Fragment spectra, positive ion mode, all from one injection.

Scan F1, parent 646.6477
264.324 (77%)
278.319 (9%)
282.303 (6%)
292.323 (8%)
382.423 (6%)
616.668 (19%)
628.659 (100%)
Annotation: Ion formula C43H84NO2+; adduct and structure open. This scan alone may not settle the call. Much of the strong signal is not assigned to this ion. tR 25.5 min.

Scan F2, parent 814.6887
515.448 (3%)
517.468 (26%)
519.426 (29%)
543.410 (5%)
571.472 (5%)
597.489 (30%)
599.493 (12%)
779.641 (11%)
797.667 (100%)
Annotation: Ion formula C51H92NO6+; adduct and structure open. Class: Glycerolipids. This scan alone may not settle the call. Estimated probability 0.90. tR 25.5 min.
Annotated peaks: 519.426 C32H57NO4+•; 571.472 C37H63O4+; 597.489 C39H65O4+; 797.667 C51H89O6+

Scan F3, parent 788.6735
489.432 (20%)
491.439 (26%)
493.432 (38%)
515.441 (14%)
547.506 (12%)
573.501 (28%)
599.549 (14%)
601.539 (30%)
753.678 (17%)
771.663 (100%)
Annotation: Ion formula C49H90NO6+; adduct and structure open. This scan alone may not settle the call. tR 25.6 min.

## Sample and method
Source: Homo sapiens
Study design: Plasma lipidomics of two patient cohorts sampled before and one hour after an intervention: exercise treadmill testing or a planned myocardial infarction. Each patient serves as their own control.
Material: plasma
Method: LC-MS positive mode, Orbitrap Velos, CSH column
Extract: modified Folch chloroform/methanol
Study: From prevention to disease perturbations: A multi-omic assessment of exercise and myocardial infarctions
